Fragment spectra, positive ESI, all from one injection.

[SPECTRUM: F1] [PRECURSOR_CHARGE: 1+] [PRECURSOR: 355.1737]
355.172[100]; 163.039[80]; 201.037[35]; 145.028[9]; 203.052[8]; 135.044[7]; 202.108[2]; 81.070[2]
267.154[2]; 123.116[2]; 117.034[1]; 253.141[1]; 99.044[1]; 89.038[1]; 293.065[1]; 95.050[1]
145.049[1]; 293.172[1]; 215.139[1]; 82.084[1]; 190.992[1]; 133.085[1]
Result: C16H28NaO7+; most likely C16H28O7 as [M+Na]+. No structure assigned. This scan alone may not settle the call. RT 8.4 min.
Peak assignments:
- 135.044 = C8H7O2+
- 145.028 = C9H5O2+
- 163.039 = C9H7O3+
- 201.037 = C6H10NaO6+
- 203.052 = C6H12NaO6+
- 355.172 = C16H28NaO7+ precursor

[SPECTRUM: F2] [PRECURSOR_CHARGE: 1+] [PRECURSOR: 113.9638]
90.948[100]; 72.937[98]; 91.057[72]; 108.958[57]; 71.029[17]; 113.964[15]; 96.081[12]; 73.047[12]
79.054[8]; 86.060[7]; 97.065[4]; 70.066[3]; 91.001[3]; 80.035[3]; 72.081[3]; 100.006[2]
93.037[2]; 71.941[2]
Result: Likely iron adduct ion: FeC2H4NO+. RT 8.4 min.

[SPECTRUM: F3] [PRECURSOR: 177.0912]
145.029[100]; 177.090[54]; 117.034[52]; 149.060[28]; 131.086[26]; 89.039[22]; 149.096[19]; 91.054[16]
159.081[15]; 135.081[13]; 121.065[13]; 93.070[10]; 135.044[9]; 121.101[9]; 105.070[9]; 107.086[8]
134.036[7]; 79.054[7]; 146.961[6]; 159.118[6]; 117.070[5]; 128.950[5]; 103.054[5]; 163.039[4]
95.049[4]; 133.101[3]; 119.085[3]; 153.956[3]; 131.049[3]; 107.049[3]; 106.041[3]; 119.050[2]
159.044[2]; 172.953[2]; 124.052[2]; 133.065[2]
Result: Ion formula C11H13O2+; adduct and structure open. RT 8.4 min.
Peak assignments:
- 79.054 = C6H7+
- 89.039 = C7H5+
- 91.054 = C7H7+
- 93.070 = C7H9+
- 103.054 = C8H7+
- 105.070 = C8H9+
- 107.086 = C8H11+
- 117.034 = C8H5O+
- 117.070 = C9H9+
- 121.065 = C8H9O+
- 121.101 = C9H13+
- 131.086 = C10H11+
- 135.044 = C8H7O2+
- 135.081 = C9H11O+
- 149.060 = C9H9O2+
- 149.096 = C10H13O+
- 159.081 = C11H11O+
- 177.090 = C11H13O2+ precursor

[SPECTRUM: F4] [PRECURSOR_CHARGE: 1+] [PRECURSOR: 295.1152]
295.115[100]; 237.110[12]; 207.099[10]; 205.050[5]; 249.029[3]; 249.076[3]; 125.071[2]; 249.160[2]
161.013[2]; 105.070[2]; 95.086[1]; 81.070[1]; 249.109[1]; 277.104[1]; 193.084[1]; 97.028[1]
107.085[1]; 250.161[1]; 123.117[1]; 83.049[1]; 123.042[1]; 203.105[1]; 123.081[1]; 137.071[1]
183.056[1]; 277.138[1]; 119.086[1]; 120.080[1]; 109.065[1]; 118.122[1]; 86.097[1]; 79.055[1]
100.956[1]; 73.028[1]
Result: Tentative composition C13H20NaO6+. RT 8.4 min.
Peak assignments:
- 73.028 = C3H5O2+
- 79.055 = C6H7+
- 81.070 = C6H9+
- 83.049 = C5H7O+
- 95.086 = C7H11+
- 97.028 = C5H5O2+
- 105.070 = C8H9+
- 107.085 = C8H11+
- 109.065 = C7H9O+
- 119.086 = C9H11+
- 123.042 = C5H8NaO2+
- 123.081 = C8H11O+
- 123.117 = C9H15+
- 193.084 = C9H14NaO3+
- 203.105 = C11H16NaO2+
- 207.099 = C10H16NaO3+
- 237.110 = C11H18NaO4+
- 249.109 = C12H18NaO4+
- 277.104 = C13H18NaO5+
- 295.115 = C13H20NaO6+ precursor

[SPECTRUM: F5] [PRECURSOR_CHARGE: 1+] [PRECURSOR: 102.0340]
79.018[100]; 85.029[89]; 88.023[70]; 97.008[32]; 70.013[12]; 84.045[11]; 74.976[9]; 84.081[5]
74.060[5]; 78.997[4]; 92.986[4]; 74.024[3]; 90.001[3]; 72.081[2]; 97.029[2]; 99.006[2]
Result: Unassigned. RT 8.4 min.

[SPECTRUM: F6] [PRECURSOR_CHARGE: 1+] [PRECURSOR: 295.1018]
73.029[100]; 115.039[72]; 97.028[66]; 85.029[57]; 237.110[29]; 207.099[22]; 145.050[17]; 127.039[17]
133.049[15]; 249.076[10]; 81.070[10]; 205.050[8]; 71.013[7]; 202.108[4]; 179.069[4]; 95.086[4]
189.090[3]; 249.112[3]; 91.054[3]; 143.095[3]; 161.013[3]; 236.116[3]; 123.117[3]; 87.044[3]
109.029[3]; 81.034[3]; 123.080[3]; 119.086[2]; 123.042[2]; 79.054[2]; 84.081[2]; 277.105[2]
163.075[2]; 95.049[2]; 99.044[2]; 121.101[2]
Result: Tentative composition C11H19O9+. RT 8.5 min.
Possible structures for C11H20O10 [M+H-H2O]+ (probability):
- Vicianose, OC1COC(OCC2OC(O)C(O)C(O)C2O)C(O)C1O (30%)
- none of these (70%)
Peak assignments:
- 71.013 = C3H3O2+
- 73.029 = C3H5O2+
- 81.070 = C6H9+
- 85.029 = C4H5O2+
- 97.028 = C5H5O2+
- 115.039 = C5H7O3+
- 127.039 = C6H7O3+
- 133.049 = C5H9O4+
- 145.050 = C6H9O4+
- 205.050 = C11H9O4+

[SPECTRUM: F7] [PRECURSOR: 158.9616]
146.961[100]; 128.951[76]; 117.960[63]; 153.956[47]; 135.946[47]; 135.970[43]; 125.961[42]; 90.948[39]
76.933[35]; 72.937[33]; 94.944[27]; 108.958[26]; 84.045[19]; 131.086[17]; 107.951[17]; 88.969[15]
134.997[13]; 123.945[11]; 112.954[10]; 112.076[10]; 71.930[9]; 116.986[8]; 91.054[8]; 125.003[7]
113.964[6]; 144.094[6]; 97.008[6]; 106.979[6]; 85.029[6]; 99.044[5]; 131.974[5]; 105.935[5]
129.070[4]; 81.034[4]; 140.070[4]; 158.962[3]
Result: Reads as inorganic or metal-containing ion. RT 8.6 min.

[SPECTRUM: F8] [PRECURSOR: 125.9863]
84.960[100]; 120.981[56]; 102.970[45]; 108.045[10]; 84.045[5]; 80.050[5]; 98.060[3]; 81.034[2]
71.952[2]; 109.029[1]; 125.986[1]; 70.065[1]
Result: Likely calcium adduct ion: CaC3H4NO2+. RT 8.7 min.

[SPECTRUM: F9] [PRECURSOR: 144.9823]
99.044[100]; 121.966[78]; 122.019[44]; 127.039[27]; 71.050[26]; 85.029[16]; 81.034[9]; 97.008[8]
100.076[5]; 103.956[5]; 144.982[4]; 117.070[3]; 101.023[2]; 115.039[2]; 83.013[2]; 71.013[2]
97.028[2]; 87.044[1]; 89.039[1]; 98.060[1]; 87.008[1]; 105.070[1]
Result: Reads as inorganic or metal-containing ion. This scan alone may not settle the call. RT 8.7 min.

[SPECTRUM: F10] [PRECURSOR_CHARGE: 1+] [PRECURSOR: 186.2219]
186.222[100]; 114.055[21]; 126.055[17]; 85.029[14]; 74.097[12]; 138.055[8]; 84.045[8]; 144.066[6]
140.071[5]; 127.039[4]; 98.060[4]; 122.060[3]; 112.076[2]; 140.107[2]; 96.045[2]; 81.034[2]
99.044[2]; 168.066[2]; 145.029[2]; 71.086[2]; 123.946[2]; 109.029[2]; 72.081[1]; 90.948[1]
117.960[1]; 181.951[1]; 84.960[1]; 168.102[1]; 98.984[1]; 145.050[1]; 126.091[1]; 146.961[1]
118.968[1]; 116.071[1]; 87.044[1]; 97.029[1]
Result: Tentative composition C12H28N+. This scan alone may not settle the call. RT 8.8 min.

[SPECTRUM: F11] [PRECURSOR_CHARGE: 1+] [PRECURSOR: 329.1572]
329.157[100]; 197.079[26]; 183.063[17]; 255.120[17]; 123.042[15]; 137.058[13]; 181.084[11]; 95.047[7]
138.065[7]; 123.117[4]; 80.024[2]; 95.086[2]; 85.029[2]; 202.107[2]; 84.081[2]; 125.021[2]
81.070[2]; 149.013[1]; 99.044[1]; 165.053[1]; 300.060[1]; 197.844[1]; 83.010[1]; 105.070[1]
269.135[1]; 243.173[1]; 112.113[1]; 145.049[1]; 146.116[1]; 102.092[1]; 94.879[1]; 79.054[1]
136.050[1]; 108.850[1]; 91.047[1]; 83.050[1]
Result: C14H26NaO7+; most likely C14H26O7 as [M+Na]+. No structure assigned. RT 8.8 min.
Peak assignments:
- 81.070 = C6H9+
- 83.010 = C2H4NaO2+
- 85.029 = C4H5O2+
- 95.047 = C4H8NaO+
- 95.086 = C7H11+
- 99.044 = C5H7O2+
- 105.070 = C8H9+
- 123.042 = C5H8NaO2+
- 123.117 = C9H15+
- 125.021 = C4H6NaO3+
- 137.058 = C6H10NaO2+
- 145.049 = C6H9O4+
- 165.053 = C7H10NaO3+
- 181.084 = C8H14NaO3+
- 183.063 = C7H12NaO4+
- 197.079 = C8H14NaO4+
- 255.120 = C11H20NaO5+
- 269.135 = C12H22NaO5+
- 329.157 = C14H26NaO7+ precursor

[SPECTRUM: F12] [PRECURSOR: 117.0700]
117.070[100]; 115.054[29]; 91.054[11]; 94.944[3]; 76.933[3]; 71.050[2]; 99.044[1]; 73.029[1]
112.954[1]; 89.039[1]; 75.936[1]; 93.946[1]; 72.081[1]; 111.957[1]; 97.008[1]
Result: Ion formula C9H9+; adduct and structure open. RT 8.9 min.

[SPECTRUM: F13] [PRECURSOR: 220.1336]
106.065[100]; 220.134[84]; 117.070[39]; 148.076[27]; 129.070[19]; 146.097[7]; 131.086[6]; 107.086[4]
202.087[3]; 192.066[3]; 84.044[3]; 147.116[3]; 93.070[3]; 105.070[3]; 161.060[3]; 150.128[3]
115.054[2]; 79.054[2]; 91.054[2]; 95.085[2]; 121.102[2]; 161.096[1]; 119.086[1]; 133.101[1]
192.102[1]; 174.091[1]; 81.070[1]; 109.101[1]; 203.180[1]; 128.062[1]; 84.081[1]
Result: C13H18NO2+; most likely C13H17NO2 as [M+H]+. No structure assigned. RT 8.9 min.
Peak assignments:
- 106.065 = C7H8N+
- 117.070 = C9H9+
- 129.070 = C10H9+
- 131.086 = C10H11+
- 146.097 = C10H12N+
- 148.076 = C9H10NO+
- 220.134 = C13H18NO2+ precursor

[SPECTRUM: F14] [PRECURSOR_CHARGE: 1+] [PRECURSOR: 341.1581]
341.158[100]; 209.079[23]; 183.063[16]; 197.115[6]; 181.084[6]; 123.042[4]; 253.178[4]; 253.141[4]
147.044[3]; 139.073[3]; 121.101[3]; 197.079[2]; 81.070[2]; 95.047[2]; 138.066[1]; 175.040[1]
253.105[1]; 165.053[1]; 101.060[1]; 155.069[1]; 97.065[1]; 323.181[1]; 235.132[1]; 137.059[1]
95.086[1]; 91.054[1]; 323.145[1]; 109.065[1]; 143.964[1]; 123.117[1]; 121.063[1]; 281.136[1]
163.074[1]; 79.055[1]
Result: C15H26NaO7+; most likely C15H26O7 as [M+Na]+. No structure assigned. RT 8.9 min.
Peak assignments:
- 81.070 = C6H9+
- 91.054 = C7H7+
- 95.047 = C4H8NaO+
- 95.086 = C7H11+
- 97.065 = C6H9O+
- 101.060 = C5H9O2+
- 109.065 = C7H9O+
- 121.101 = C9H13+
- 123.042 = C5H8NaO2+
- 137.059 = C8H9O2+
- 139.073 = C6H12NaO2+
- 147.044 = C9H7O2+
- 155.069 = C6H12NaO3+
- 165.053 = C7H10NaO3+
- 175.040 = C10H7O3+
- 181.084 = C8H14NaO3+
- 183.063 = C7H12NaO4+
- 197.079 = C8H14NaO4+
- 197.115 = C9H18NaO3+
- 209.079 = C9H14NaO4+
- 235.132 = C14H19O3+
- 253.105 = C11H18NaO5+
- 253.141 = C12H22NaO4+
- 253.178 = C13H26NaO3+
- 323.145 = C15H24NaO6+
- 341.158 = C15H26NaO7+ precursor

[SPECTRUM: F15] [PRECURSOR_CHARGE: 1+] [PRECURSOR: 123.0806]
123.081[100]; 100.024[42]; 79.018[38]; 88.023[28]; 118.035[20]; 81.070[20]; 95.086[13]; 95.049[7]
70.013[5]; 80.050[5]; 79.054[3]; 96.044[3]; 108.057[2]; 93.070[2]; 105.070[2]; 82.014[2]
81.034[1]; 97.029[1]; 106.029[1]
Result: C8H11O+; most likely C8H10O as [M+H]+. No structure assigned. RT 8.9 min.

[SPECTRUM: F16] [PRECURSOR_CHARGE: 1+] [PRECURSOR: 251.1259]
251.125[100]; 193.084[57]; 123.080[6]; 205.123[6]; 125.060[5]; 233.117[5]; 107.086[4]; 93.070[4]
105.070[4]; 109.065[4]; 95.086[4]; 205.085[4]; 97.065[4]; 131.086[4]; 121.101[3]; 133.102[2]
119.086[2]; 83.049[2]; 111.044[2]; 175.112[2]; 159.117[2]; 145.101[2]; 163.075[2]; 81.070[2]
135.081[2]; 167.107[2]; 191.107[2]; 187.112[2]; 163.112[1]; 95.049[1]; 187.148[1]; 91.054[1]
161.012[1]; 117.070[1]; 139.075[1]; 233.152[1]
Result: Tentative composition C12H20NaO4+. RT 8.9 min.
Peak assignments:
- 93.070 = C7H9+
- 95.086 = C7H11+
- 97.065 = C6H9O+
- 105.070 = C8H9+
- 107.086 = C8H11+
- 109.065 = C7H9O+
- 121.101 = C9H13+
- 123.080 = C8H11O+
- 125.060 = C7H9O2+
- 131.086 = C10H11+
- 193.084 = C9H14NaO3+
- 251.125 = C12H20NaO4+ precursor

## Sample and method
Source: Solanum lycopersicum
Mass spectrometer: Q Exactive
Sample: material: Surface; method: Scherzo column, positive ESI, Q Exactive; extract: moist swab (50% ethanol)
Study: Tomato Endophyte Positive Mode
